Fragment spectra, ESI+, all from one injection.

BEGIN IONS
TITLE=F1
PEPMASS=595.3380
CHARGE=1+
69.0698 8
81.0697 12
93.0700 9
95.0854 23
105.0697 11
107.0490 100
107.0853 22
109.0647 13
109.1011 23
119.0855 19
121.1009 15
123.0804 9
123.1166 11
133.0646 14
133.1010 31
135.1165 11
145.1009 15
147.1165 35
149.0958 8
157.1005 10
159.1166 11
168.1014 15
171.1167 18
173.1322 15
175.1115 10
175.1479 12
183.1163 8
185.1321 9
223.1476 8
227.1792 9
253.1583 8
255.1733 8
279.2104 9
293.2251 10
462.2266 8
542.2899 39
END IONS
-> Small ions: 173.1322 C13H17+, 171.1167 C13H15+, 159.1166 C12H15+, 157.1005 C12H13+, 149.0958 C10H13O+, 147.1165 C11H15+, 145.1009 C11H13+, 135.1165 C10H15+, 133.1010 C10H13+, 123.1166 C9H15+, 123.0804 C8H11O+, 119.0855 C9H11+, 109.1011 C8H13+, 109.0647 C7H9O+, 107.0853 C8H11+, 107.0490 C7H7O+, 105.0697 C8H9+, 95.0854 C7H11+, 93.0700 C7H9+, 81.0697 C6H9+, 69.0698 C5H9+. Observed at 6.3 min.

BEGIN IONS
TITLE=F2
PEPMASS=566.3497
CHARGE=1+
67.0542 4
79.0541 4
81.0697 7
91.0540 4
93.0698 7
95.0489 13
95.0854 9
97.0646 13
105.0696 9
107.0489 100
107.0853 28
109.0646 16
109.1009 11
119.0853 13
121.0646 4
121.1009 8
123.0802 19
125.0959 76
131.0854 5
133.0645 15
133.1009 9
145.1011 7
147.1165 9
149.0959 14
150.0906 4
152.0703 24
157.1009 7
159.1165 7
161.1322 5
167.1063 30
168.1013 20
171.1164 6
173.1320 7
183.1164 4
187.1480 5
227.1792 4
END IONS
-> Best ion formula, uncertain: C34H48NO6+. (p = 0.76). Observed at 6.4 min.
Peak formulas, by exact mass: 227.1792: C17H23+; 187.1480: C14H19+; 183.1164: C14H15+; 173.1320: C13H17+; 171.1164: C13H15+; 168.1013: C9H14NO2+; 167.1063: C10H15O2+; 161.1322: C12H17+; 159.1165: C12H15+; 157.1009: C12H13+; 152.0703: C8H10NO2+; 149.0959: C10H13O+; 147.1165: C11H15+; 145.1011: C11H13+; 133.1009: C10H13+; 133.0645: C9H9O+; 131.0854: C10H11+; 125.0959: C8H13O+; 123.0802: C8H11O+; 121.0646: C8H9O+; 119.0853: C9H11+; 109.1009: C8H13+; 109.0646: C7H9O+; 107.0853: C8H11+; 107.0489: C7H7O+; 105.0696: C8H9+; 97.0646: C6H9O+; 95.0854: C7H11+; 95.0489: C6H7O+; 93.0698: C7H9+; 91.0540: C7H7+; 81.0697: C6H9+; 79.0541: C6H7+; 67.0542: C5H7+

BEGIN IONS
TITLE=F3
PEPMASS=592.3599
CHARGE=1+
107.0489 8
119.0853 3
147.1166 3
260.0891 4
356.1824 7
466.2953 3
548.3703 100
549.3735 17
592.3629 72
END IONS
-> Best ion formula, uncertain: C34H51NNaO6+. This scan alone may not settle the call. (p = 0.82). Observed at 6.4 min.
Peak formulas, by exact mass: 592.3629: C34H51NNaO6+ precursor; 548.3703: C33H51NNaO4+ (CO2 lost); 356.1824: C19H27NNaO4+; 107.0489: C7H7O+

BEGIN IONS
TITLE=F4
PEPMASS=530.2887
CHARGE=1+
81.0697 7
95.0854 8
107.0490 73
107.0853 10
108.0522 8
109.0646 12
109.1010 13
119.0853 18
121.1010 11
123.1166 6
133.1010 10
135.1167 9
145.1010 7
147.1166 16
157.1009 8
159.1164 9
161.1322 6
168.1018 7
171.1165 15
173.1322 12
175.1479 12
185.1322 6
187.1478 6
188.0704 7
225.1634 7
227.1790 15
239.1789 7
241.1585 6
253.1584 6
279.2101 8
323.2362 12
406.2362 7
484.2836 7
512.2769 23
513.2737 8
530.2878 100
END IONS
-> Likely formula C33H39NO5 ([M+H]+, ion C33H40NO5+). (p = 0.86). Observed at 6.4 min.
Peak formulas, by exact mass: 530.2878: C33H40NO5+ precursor; 512.2769: C33H38NO4+ (H2O lost); 484.2836: C32H38NO3+ (CH2O2 lost); 406.2362: C26H32NO3+; 323.2362: C23H31O+; 279.2101: C21H27+; 253.1584: C18H21O+; 241.1585: C17H21O+; 239.1789: C18H23+; 227.1790: C17H23+; 225.1634: C17H21+; 188.0704: C11H10NO2+; 187.1478: C14H19+; 185.1322: C14H17+; 175.1479: C13H19+; 173.1322: C13H17+; 171.1165: C13H15+; 168.1018: C9H14NO2+; 161.1322: C12H17+; 159.1164: C12H15+; 157.1009: C12H13+; 147.1166: C11H15+; 145.1010: C11H13+; 135.1167: C10H15+; 133.1010: C10H13+; 123.1166: C9H15+; 119.0853: C9H11+; 109.1010: C8H13+; 109.0646: C7H9O+; 107.0853: C8H11+; 107.0490: C7H7O+; 95.0854: C7H11+; 81.0697: C6H9+

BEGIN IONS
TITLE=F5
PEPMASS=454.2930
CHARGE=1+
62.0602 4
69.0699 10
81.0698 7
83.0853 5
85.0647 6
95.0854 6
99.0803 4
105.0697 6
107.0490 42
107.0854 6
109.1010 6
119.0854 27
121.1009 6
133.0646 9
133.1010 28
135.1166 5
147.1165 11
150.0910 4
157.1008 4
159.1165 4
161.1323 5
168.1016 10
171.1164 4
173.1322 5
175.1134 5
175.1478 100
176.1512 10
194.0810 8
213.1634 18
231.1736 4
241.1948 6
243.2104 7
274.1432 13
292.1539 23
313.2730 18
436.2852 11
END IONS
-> Best ion formula, uncertain: C28H40NO4+. (p = 0.76). Observed at 6.5 min.
Peak formulas, by exact mass: 436.2852: C28H38NO3+ (H2O lost); 292.1539: C16H22NO4+; 274.1432: C16H20NO3+; 243.2104: C18H27+; 241.1948: C18H25+; 213.1634: C16H21+; 194.0810: C10H12NO3+; 175.1478: C13H19+; 173.1322: C13H17+; 171.1164: C13H15+; 168.1016: C9H14NO2+; 161.1323: C12H17+; 159.1165: C12H15+; 157.1008: C12H13+; 150.0910: C9H12NO+; 147.1165: C11H15+; 135.1166: C10H15+; 133.1010: C10H13+; 133.0646: C9H9O+; 119.0854: C9H11+; 109.1010: C8H13+; 107.0854: C8H11+; 107.0490: C7H7O+; 105.0697: C8H9+; 99.0803: C6H11O+; 95.0854: C7H11+; 85.0647: C5H9O+; 83.0853: C6H11+; 81.0698: C6H9+; 69.0699: C5H9+

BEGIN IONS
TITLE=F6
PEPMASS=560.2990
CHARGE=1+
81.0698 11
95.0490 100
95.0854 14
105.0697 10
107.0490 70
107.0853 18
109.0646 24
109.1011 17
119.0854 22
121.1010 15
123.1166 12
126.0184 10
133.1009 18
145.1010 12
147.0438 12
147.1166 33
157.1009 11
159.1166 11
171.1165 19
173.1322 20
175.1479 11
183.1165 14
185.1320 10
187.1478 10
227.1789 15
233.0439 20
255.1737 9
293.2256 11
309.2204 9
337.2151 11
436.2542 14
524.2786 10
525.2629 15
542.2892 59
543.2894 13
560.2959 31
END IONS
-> Best ion formula, uncertain: C34H42NO6+. This scan alone may not settle the call. (p = 0.65). Observed at 6.5 min.
Peak formulas, by exact mass: 560.2959: C34H42NO6+ precursor; 542.2892: C34H40NO5+ (H2O lost); 525.2629: C34H37O5+ (H2O + NH3 lost); 524.2786: C34H38NO4+ (2 H2O lost); 337.2151: C23H29O2+; 309.2204: C22H29O+; 293.2256: C22H29+; 255.1737: C18H23O+; 233.0439: C12H9O5+; 227.1789: C17H23+; 187.1478: C14H19+; 185.1320: C14H17+; 183.1165: C14H15+; 175.1479: C13H19+; 173.1322: C13H17+; 171.1165: C13H15+; 159.1166: C12H15+; 157.1009: C12H13+; 147.1166: C11H15+; 147.0438: C9H7O2+; 145.1010: C11H13+; 133.1009: C10H13+; 126.0184: C5H4NO3+; 123.1166: C9H15+; 119.0854: C9H11+; 109.1011: C8H13+; 109.0646: C7H9O+; 107.0853: C8H11+; 107.0490: C7H7O+; 105.0697: C8H9+; 95.0854: C7H11+; 95.0490: C6H7O+; 81.0698: C6H9+

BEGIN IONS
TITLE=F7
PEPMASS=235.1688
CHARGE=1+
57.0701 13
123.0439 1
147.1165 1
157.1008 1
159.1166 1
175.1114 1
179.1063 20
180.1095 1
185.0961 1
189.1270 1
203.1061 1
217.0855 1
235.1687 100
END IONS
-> [M+H]+ of C15H22O2, probably 3,5-Ditert-butyl-4-hydroxybenzaldehyde, CC(C)(C)c1cc(C=O)cc(C(C)(C)C)c1O. (p = 0.87). Observed at 6.5 min.
Chance of each structure for C15H22O2 [M+H]+: 0.87 3,5-Ditert-butyl-4-hydroxybenzaldehyde, CC(C)(C)c1cc(C=O)cc(C(C)(C)C)c1O; 0.06 3,5-Di-tert-butylsalicylaldehyde, CC(C)(C)c1cc(C=O)c(O)c(C(C)(C)C)c1; 0.07 something else
Peak formulas, by exact mass: 235.1687: C15H23O2+ precursor; 189.1270: C13H17O+ (C2H6O lost); 179.1063: C11H15O2+ from *c1cc(C=O)cc(C(C)(C)C)c1O; 175.1114: C12H15O+ (C3H8O lost); 159.1166: C12H15+ (C3H8O2 lost); 157.1008: C12H13+ (C3H10O2 lost); 123.0439: C7H7O2+; 57.0701: C4H9+ from *C(C)(C)C

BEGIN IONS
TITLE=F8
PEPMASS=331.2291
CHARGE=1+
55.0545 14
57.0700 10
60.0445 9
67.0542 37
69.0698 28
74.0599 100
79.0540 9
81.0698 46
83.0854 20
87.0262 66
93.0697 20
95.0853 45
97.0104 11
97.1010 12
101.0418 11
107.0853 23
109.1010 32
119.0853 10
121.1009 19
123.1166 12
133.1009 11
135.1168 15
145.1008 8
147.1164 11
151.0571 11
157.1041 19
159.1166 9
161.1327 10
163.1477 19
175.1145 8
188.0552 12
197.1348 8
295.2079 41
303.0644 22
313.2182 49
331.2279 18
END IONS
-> Precursor loses H2O to 313.2182, 2 H2O to 295.2079. Small ions: 123.1166 C9H15+, 119.0853 C9H11+, 109.1010 C8H13+, 107.0853 C8H11+, 97.1010 C7H13+, 95.0853 C7H11+, 93.0697 C7H9+, 83.0854 C6H11+, 81.0698 C6H9+, 79.0540 C6H7+, 74.0599 C3H8NO+, 69.0698 C5H9+, 67.0542 C5H7+, 60.0445 C2H6NO+, 57.0700 C4H9+, 55.0545 C4H7+. Observed at 6.5 min.

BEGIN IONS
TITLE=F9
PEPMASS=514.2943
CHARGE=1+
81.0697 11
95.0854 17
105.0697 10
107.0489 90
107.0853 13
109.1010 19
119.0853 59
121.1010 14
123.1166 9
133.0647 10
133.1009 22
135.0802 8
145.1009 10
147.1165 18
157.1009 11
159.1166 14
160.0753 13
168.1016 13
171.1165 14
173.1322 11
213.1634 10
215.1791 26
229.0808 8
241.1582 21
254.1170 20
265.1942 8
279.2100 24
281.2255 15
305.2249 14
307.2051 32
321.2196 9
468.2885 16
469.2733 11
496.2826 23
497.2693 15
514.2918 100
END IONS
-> Best ion formula, uncertain: C33H40NO4+. (p = 0.78). Observed at 6.6 min.
Peak formulas, by exact mass: 514.2918: C33H40NO4+ precursor; 497.2693: C33H37O4+ (NH3 lost); 496.2826: C33H38NO3+ (H2O lost); 469.2733: C32H37O3+ (CH3NO lost); 468.2885: C32H38NO2+ (CH2O2 lost); 321.2196: C23H29O+; 307.2051: C22H27O+; 305.2249: C23H29+; 281.2255: C21H29+; 279.2100: C21H27+; 265.1942: C20H25+; 254.1170: C16H16NO2+; 241.1582: C17H21O+; 215.1791: C16H23+; 213.1634: C16H21+; 173.1322: C13H17+; 171.1165: C13H15+; 168.1016: C9H14NO2+; 160.0753: C10H10NO+; 159.1166: C12H15+; 157.1009: C12H13+; 147.1165: C11H15+; 145.1009: C11H13+; 135.0802: C9H11O+; 133.1009: C10H13+; 133.0647: C9H9O+; 123.1166: C9H15+; 119.0853: C9H11+; 109.1010: C8H13+; 107.0853: C8H11+; 107.0489: C7H7O+; 105.0697: C8H9+; 95.0854: C7H11+; 81.0697: C6H9+

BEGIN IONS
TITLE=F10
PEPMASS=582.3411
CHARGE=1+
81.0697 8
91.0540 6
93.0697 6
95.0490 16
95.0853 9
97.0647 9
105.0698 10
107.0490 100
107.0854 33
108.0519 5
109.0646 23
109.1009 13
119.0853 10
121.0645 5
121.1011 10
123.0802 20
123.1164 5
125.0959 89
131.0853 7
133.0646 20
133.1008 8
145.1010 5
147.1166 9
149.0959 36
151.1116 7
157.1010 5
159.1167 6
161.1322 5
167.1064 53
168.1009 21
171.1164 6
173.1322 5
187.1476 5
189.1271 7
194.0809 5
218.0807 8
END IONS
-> Candidate ion formulas, none certain: C34H48NO7+ (score 0.85, explains 100%). Assuming C34H48NO7+: main product ions: 218.0807 C12H12NO3+, 194.0809 C10H12NO3+, 189.1271 C13H17O+, 187.1476 C14H19+, 173.1322 C13H17+, 171.1164 C13H15+, 168.1009 C9H14NO2+, 167.1064 C10H15O2+, 161.1322 C12H17+, 159.1167 C12H15+, 157.1010 C12H13+, 151.1116 C10H15O+, 149.0959 C10H13O+, 147.1166 C11H15+, 145.1010 C11H13+, 133.1008 C10H13+, 133.0646 C9H9O+, 131.0853 C10H11+, 125.0959 C8H13O+, 123.1164 C9H15+, 123.0802 C8H11O+, 121.0645 C8H9O+, 119.0853 C9H11+, 109.1009 C8H13+, 109.0646 C7H9O+, 107.0854 C8H11+, 107.0490 C7H7O+, 105.0698 C8H9+, 97.0647 C6H9O+, 95.0853 C7H11+, 95.0490 C6H7O+, 93.0697 C7H9+, 91.0540 C7H7+, 81.0697 C6H9+. Observed at 6.6 min.

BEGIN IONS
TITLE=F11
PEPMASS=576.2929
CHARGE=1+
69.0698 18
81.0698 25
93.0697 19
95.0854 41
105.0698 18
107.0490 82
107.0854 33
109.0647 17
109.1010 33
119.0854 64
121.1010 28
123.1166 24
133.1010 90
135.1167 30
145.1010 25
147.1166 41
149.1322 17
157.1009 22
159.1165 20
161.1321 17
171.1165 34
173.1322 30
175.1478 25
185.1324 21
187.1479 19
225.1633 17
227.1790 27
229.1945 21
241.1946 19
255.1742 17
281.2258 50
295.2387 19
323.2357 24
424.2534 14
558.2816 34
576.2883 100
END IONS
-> Precursor loses H2O to 558.2816. Candidate ion formulas, none certain: C27H47NO10P+ (score 0.51, explains 100%); C34H42NO7+ (score 0.40, explains 95%). If right, neutral C27H46NO10P, [M+H]+. Assuming C27H47NO10P+: assigned ions: 558.2816 C27H45NO9P+, 295.2387 C15H36O3P+, 281.2258 C21H29+, 255.1742 C18H23O+, 241.1946 C18H25+, 229.1945 C17H25+, 227.1790 C17H23+, 225.1633 C17H21+, 187.1479 C14H19+, 185.1324 C14H17+, 175.1478 C13H19+, 173.1322 C13H17+, 171.1165 C13H15+, 161.1321 C12H17+, 159.1165 C12H15+, 157.1009 C12H13+, 149.1322 C11H17+, 147.1166 C11H15+, 145.1010 C11H13+, 135.1167 C10H15+, 133.1010 C10H13+, 123.1166 C9H15+, 119.0854 C9H11+, 109.1010 C8H13+, 109.0647 C7H9O+, 107.0854 C8H11+, 107.0490 C7H7O+, 105.0698 C8H9+, 95.0854 C7H11+, 93.0697 C7H9+, 81.0698 C6H9+, 69.0698 C5H9+. Observed at 6.6 min.

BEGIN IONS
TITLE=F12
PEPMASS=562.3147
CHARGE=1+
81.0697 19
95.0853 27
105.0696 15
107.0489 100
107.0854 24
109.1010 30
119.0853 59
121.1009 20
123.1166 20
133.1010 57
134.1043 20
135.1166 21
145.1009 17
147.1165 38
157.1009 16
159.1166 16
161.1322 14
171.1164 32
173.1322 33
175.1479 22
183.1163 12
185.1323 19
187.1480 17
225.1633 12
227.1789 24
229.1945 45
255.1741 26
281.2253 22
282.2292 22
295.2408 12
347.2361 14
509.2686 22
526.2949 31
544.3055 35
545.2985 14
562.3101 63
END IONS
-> Precursor loses H2O to 544.3055, 2 H2O to 526.2949. Candidate ion formulas, none certain: C34H44NO6+ (score 0.89, explains 92%). Assuming C34H44NO6+: main product ions: 544.3055 C34H42NO5+, 526.2949 C34H40NO4+, 509.2686 C34H37O4+, 347.2361 C25H31O+, 295.2408 C22H31+, 281.2253 C21H29+, 255.1741 C18H23O+, 229.1945 C17H25+, 227.1789 C17H23+, 225.1633 C17H21+, 187.1480 C14H19+, 185.1323 C14H17+, 183.1163 C14H15+, 175.1479 C13H19+, 173.1322 C13H17+, 171.1164 C13H15+, 161.1322 C12H17+, 159.1166 C12H15+, 157.1009 C12H13+, 147.1165 C11H15+, 145.1009 C11H13+, 135.1166 C10H15+, 133.1010 C10H13+, 123.1166 C9H15+, 119.0853 C9H11+, 109.1010 C8H13+, 107.0854 C8H11+, 107.0489 C7H7O+, 105.0696 C8H9+, 95.0853 C7H11+, 81.0697 C6H9+. Observed at 6.6 min.

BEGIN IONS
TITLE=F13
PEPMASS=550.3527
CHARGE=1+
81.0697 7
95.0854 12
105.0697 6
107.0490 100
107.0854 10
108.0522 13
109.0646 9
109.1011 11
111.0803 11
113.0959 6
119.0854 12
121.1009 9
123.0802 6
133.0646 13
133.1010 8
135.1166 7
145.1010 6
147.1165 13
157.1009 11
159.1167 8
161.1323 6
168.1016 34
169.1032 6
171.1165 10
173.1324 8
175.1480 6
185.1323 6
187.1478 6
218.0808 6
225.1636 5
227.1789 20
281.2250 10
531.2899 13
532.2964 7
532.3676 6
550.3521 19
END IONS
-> Small ions: 173.1324 C13H17+, 171.1165 C13H15+, 161.1323 C12H17+, 159.1167 C12H15+, 157.1009 C12H13+, 147.1165 C11H15+, 145.1010 C11H13+, 135.1166 C10H15+, 133.1010 C10H13+, 123.0802 C8H11O+, 119.0854 C9H11+, 113.0959 C7H13O+, 111.0803 C7H11O+, 109.1011 C8H13+, 109.0646 C7H9O+, 107.0854 C8H11+, 107.0490 C7H7O+, 105.0697 C8H9+, 95.0854 C7H11+, 81.0697 C6H9+. Candidate ion formulas, none certain: C34H48NO5+ (score 0.34, explains 91%). Observed at 6.7 min.

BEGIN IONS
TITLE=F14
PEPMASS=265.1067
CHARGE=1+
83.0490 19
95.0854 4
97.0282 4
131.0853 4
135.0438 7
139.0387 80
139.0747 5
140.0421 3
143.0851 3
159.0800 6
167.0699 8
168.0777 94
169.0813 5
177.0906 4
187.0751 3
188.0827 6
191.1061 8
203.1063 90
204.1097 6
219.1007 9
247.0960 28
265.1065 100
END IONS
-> [M+H]+ of C14H16O5; a weak lead is COc1cc(C(C)C2OC(=O)C=C2C)oc(=O)c1C or something close to it. (p = 0.51). Observed at 6.7 min.
Chance of each structure for C14H16O5 [M+H]+: 0.31 COc1cc(C(C)C2OC(=O)C=C2C)oc(=O)c1C; 0.69 something else
Peak formulas, by exact mass: 265.1065: C14H17O5+ precursor; 247.0960: C14H15O4+ (H2O lost); 219.1007: C13H15O3+ (CH2O2 lost); 203.1063: C13H15O2+ (CH2O3 lost); 191.1061: C12H15O2+ (C2H2O3 lost); 177.0906: C11H13O2+ (C3H4O3 lost); 168.0777: C9H12O3+•; 167.0699: C9H11O3+ (C5H6O2 lost); 159.0800: C11H11O+; 139.0747: C8H11O2+; 139.0387: C7H7O3+; 135.0438: C8H7O2+; 97.0282: C5H5O2+; 95.0854: C7H11+; 83.0490: C5H7O+

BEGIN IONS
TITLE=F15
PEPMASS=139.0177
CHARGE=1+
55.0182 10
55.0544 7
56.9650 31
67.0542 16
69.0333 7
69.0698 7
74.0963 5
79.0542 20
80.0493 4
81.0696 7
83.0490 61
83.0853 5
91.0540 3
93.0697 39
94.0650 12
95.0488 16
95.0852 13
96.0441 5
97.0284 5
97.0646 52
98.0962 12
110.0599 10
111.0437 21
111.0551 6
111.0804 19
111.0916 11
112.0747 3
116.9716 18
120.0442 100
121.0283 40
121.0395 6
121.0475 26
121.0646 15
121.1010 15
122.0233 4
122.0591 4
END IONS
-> Likely calcium adduct ion: CaC4H7N2O+. This scan alone may not settle the call. (p = 0.77). Observed at 6.7 min.

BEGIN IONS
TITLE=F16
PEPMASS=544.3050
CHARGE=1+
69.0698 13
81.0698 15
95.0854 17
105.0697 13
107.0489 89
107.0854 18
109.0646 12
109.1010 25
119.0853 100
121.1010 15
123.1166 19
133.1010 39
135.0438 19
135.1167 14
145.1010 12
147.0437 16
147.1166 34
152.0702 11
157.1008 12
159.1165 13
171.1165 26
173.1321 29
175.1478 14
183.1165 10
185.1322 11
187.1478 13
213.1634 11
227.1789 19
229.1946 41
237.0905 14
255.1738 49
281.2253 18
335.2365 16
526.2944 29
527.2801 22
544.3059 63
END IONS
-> Likely formula C34H41NO5 ([M+H]+, ion C34H42NO5+). (p = 0.86). Observed at 6.7 min.
Chance of each structure for C34H41NO5 [M+H]+: 0.13 Phomapyrrolidone C, CC1=CC2(C)C(=C(C)C3C4CC(C)CC(C)C4C4Oc5ccc(cc5)CC5(O)N=C(O)C6(OC56)C(=O)C2C43)C1C; 0.87 something else
Peak formulas, by exact mass: 544.3059: C34H42NO5+ precursor; 527.2801: C34H39O5+ (NH3 lost); 526.2944: C34H40NO4+ (H2O lost); 335.2365: C24H31O+; 281.2253: C21H29+; 255.1738: C18H23O+; 237.0905: C16H13O2+; 229.1946: C17H25+; 227.1789: C17H23+; 213.1634: C16H21+; 187.1478: C14H19+; 185.1322: C14H17+; 183.1165: C14H15+; 175.1478: C13H19+; 173.1321: C13H17+; 171.1165: C13H15+; 159.1165: C12H15+; 157.1008: C12H13+; 152.0702: C8H10NO2+; 147.1166: C11H15+; 147.0437: C9H7O2+; 145.1010: C11H13+; 135.1167: C10H15+; 135.0438: C8H7O2+; 133.1010: C10H13+; 123.1166: C9H15+; 119.0853: C9H11+; 109.1010: C8H13+; 109.0646: C7H9O+; 107.0854: C8H11+; 107.0489: C7H7O+; 105.0697: C8H9+; 95.0854: C7H11+; 81.0698: C6H9+; 69.0698: C5H9+

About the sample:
Organism or sample type: Alternaria
Instrument: Q Exactive
Preparation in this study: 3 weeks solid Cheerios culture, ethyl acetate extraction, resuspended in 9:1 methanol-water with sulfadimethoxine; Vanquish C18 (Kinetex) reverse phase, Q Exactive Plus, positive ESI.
Extract: ethyl acetate
Time: 3 weeks
Method: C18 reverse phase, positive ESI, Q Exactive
Material: fungal culture extract
Title: Chemical and Genetic Fungal Diversity
Keywords: LCMS, ALTERNARIA
